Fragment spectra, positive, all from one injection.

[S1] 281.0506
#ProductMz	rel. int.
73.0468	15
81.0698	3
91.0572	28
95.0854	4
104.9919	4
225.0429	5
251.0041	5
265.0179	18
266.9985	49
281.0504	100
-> Reads as siloxane background ion. RT = 14.6 min

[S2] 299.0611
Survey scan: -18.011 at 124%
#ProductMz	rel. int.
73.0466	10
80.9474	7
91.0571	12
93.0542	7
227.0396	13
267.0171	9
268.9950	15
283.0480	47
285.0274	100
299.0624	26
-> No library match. No formula scored well. Small ions: 93.0542 C3H9O3+. RT = 14.6 min

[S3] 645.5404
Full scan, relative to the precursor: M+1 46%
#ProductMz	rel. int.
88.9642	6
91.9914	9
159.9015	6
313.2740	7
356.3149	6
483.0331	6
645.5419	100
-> The ion is C39H74NaO5+. This ion alone may not settle the call. RT = 14.6 min

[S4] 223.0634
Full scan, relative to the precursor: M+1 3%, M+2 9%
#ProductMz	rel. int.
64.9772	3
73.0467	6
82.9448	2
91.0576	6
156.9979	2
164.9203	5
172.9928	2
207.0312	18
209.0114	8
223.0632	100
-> Reads as siloxane background ion. RT = 14.6 min

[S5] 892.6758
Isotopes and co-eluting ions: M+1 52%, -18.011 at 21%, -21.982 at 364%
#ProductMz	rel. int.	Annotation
81.0702	12	C6H9+
86.0963	32	C5H12N+
87.8837	7
95.0852	12	C7H11+
146.9816	100	C2H5NaO4P+
664.4011	8
687.6249	15
709.6066	51
833.5837	9
892.6647	8	C50H96NNaO8P+ precursor
-> Likely formula C50H96NO8P ([M+Na]+, ion C50H96NNaO8P+). This scan alone may not settle the call. RT = 14.6 min

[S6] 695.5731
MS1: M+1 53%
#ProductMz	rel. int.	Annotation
95.0854	5	C7H11+
97.1012	4
109.1008	4	C8H13+
147.1171	4	C11H15+
161.1319	11	C12H17+
327.2285	100	C20H32NaO2+
369.3499	12	C27H45+
503.1377	4
607.0739	4
695.5726	81	C47H76NaO2+ precursor
-> Probably CE 20:4, C47H76O2, as [M+Na]+. RT = 14.6 min

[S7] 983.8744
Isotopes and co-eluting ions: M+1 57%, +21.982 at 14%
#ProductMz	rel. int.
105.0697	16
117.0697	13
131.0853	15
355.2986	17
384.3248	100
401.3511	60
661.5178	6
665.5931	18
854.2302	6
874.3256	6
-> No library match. No formula scored well. Small ions: 131.0853 C10H11+, 117.0697 C9H9+, 105.0697 C8H9+. RT = 14.6 min

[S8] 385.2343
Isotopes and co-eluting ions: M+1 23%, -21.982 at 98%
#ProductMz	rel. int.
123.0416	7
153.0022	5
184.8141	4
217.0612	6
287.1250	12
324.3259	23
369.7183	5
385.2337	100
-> Tentative composition C22H34NaO4+. RT = 14.6 min

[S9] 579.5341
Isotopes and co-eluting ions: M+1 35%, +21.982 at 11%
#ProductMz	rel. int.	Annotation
57.0699	100	C4H9+
71.0854	71	C5H11+
81.0697	39	C6H9+
83.0852	30	C6H11+
85.1008	46	C6H13+
95.0855	71	C7H11+
97.1011	29	C7H13+
109.1009	26	C8H13+
315.3817	21
579.5335	81	C37H71O4+ precursor
-> Likely formula C37H72O5 ([M+H-H2O]+, ion C37H71O4+). RT = 14.6 min

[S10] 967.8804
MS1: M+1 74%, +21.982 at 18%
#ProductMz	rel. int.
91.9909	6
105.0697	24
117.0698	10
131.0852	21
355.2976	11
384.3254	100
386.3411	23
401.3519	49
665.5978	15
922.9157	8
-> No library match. No formula scored well. Small ions: 131.0852 C10H11+, 117.0698 C9H9+, 105.0697 C8H9+. RT = 14.7 min

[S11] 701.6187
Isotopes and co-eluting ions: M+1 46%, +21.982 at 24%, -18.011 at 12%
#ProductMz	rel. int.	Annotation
105.0697	18	C8H9+
117.0697	13	C9H9+
131.0851	15	C10H11+
145.1009	6	C11H13+
201.1639	4
355.2987	11	C25H39O+
367.2980	4	C26H39O+
384.3248	100	C26H42NO+
401.3514	35	C26H45N2O+
665.6006	6
-> Tentative composition C44H81N2O4+. RT = 14.7 min.
Structure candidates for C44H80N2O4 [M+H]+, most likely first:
47% CCCCCCC(O)CCCCCCCCCCC(=O)NCc1cccc(CNC(=O)CCCCCCCCCCC(O)CCCCCC)c1
53% other

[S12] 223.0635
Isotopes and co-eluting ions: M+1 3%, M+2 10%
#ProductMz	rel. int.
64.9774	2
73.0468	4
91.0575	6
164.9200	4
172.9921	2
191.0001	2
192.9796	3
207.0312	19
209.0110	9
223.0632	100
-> Reads as siloxane background ion. RT = 14.7 min

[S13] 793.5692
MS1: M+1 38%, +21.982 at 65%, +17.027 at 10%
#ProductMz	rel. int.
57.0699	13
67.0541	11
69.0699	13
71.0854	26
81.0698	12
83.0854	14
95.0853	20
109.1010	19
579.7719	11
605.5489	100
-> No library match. No formula scored well. Small ions: 109.1010 C8H13+, 95.0853 C7H11+, 83.0854 C6H11+, 81.0698 C6H9+, 71.0854 C5H11+, 69.0699 C5H9+, 67.0541 C5H7+, 57.0699 C4H9+. RT = 14.7 min

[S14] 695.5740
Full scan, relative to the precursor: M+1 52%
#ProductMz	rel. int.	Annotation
51.0454	7
91.9910	9
110.1421	8
120.0041	8
147.1162	10	C11H15+
296.0569	10
327.2281	100	C20H32NaO2+
369.3510	14	C27H45+
695.5715	90	C47H76NaO2+ precursor
-> Probably CE 20:4, C47H76O2, as [M+Na]+. RT = 14.7 min

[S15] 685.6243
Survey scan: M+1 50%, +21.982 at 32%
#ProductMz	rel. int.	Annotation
105.0697	63	C8H9+
117.0695	7	C9H9+
131.0853	12	C10H11+
145.1010	6	C11H13+
355.2989	8	C25H39O+
384.3245	52	C26H42NO+
384.3735	6
386.3405	100	C26H44NO+
401.3508	15	C26H45N2O+
403.3662	13	C26H47N2O+
-> Tentative composition C44H81N2O3+. RT = 14.7 min.
Structure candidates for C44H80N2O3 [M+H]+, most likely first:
15% CCCCCCCCCCCCCCCCCC(=O)NCc1cccc(CNC(=O)CCCCCCCCCCC(O)CCCCCC)c1
4% CCCCCCCCCCCCCCCCCC(=O)NCc1ccc(CNC(=O)CCCCCCCCCCC(O)CCCCCC)cc1 (in silico)
81% other

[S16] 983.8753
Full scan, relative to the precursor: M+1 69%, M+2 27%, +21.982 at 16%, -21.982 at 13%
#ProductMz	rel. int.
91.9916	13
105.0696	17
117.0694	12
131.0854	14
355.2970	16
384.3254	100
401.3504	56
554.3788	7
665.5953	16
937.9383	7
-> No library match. No formula scored well. Small ions: 131.0854 C10H11+, 117.0694 C9H9+, 105.0696 C8H9+. RT = 14.7 min

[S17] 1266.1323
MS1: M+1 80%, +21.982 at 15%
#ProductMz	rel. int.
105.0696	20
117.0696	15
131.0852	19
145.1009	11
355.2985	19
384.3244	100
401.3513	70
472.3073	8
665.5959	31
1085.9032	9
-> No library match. No formula scored well. Small ions: 145.1009 C11H13+, 131.0852 C10H11+, 117.0696 C9H9+, 105.0696 C8H9+. RT = 14.7 min

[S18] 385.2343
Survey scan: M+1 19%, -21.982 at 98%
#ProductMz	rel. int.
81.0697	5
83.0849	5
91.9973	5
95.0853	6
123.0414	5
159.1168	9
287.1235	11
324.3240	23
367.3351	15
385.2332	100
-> Likely formula C22H34O4 ([M+Na]+, ion C22H34NaO4+). RT = 14.8 min

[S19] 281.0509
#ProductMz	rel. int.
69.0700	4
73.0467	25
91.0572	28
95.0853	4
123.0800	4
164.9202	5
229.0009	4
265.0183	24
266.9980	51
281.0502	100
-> Reads as siloxane background ion. RT = 14.8 min

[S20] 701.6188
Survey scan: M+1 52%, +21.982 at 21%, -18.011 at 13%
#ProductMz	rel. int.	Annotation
105.0698	23	C8H9+
117.0696	14	C9H9+
131.0853	16	C10H11+
143.0853	4
145.1006	7	C11H13+
355.2973	13
367.2996	4	C26H39O+
384.3250	100	C26H42NO+
401.3518	40	C26H45N2O+
665.5917	8
-> Tentative composition C44H81N2O4+. RT = 14.8 min.
Structure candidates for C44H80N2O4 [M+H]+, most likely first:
47% CCCCCCC(O)CCCCCCCCCCC(=O)NCc1cccc(CNC(=O)CCCCCCCCCCC(O)CCCCCC)c1
53% other

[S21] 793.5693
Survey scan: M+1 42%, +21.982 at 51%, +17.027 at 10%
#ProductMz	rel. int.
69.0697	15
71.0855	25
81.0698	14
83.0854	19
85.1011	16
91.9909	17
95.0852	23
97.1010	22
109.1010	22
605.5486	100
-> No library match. No formula scored well. Small ions: 109.1010 C8H13+, 97.1010 C7H13+, 95.0852 C7H11+, 85.1011 C6H13+, 83.0854 C6H11+, 81.0698 C6H9+, 71.0855 C5H11+, 69.0697 C5H9+. RT = 14.8 min

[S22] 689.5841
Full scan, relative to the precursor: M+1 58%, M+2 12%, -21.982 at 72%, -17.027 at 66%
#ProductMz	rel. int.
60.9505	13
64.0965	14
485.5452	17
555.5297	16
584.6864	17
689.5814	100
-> Reads as inorganic or metal-containing ion. RT = 14.8 min

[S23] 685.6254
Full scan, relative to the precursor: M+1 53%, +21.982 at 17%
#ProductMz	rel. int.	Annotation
95.0853	6	C7H11+
105.0698	51	C8H9+
117.0698	10	C9H9+
131.0851	12	C10H11+
201.1653	5
368.3373	6
384.3243	52	C26H42NO+
386.3411	100	C26H44NO+
401.3523	13	C26H45N2O+
403.3672	15	C26H47N2O+
-> Tentative composition C44H81N2O3+. RT = 14.8 min.
Structure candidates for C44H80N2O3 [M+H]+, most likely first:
15% CCCCCCCCCCCCCCCCCC(=O)NCc1cccc(CNC(=O)CCCCCCCCCCC(O)CCCCCC)c1
4% CCCCCCCCCCCCCCCCCC(=O)NCc1ccc(CNC(=O)CCCCCCCCCCC(O)CCCCCC)cc1 (in silico)
81% other

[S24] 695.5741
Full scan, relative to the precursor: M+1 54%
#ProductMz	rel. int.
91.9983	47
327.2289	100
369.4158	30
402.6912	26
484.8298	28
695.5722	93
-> The ion is C47H76NaO2+. This scan alone may not settle the call. RT = 14.8 min

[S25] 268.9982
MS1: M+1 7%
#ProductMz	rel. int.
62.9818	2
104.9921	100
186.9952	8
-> Probably not a sample metabolite as such: salt cluster ion, C6H9O6Na4+. RT = 14.9 min

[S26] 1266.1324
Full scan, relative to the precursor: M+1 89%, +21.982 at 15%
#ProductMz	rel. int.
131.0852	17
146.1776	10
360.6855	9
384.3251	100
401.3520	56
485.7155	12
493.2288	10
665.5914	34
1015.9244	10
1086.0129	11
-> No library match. No formula scored well. Small ions: 131.0852 C10H11+. RT = 14.9 min

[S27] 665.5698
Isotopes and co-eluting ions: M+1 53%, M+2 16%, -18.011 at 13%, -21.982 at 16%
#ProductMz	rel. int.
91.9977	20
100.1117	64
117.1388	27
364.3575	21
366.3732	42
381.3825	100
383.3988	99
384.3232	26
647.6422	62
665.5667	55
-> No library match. No formula scored well. Small ions: 117.1388 C6H17N2+, 100.1117 C6H14N+. RT = 14.9 min

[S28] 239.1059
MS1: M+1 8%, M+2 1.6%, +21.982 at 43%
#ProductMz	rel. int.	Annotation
80.9477	1
88.0754	3	C4H10NO+
89.0594	3	C4H9O2+
112.0991	2
131.1175	13	C6H15N2O+
152.0373	2	C4H10NO3S+ loss of C4H9NO
179.1071	1
181.0838	1
225.0417	3
239.1054	100	C8H19N2O4S+ precursor
-> Tentative composition C8H19N2O4S+. This spectrum alone may not be enough to confirm it. RT = 14.9 min.
Structure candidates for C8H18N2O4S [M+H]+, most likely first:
53% 4-(2-Hydroxyethyl)-1-piperazineethanesulfonic acid, O=S(=O)(O)CCN1CCN(CCO)CC1
47% other

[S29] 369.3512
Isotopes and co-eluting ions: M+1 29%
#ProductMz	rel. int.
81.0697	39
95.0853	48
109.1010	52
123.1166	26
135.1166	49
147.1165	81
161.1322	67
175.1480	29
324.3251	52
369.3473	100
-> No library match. No formula scored well. Small ions: 161.1322 C12H17+, 147.1165 C11H15+, 135.1166 C10H15+, 123.1166 C9H15+, 109.1010 C8H13+, 95.0853 C7H11+, 81.0697 C6H9+. RT = 14.9 min

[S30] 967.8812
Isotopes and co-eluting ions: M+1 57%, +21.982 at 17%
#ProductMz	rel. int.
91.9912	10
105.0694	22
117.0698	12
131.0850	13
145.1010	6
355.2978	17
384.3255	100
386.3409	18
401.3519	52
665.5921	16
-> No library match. No formula scored well. Small ions: 145.1010 C11H13+, 131.0850 C10H11+, 117.0698 C9H9+, 105.0694 C8H9+. RT = 14.9 min

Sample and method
Organism: Homo sapiens
Instrument: Thermo Q Exactive Orbitrap
Genotype: wild type
Treatment: 13C3 serine tracer
Method: reversed phase C18, positive mode
Strain: A549
Material: lung cancer cells
Time: 24 hours
Data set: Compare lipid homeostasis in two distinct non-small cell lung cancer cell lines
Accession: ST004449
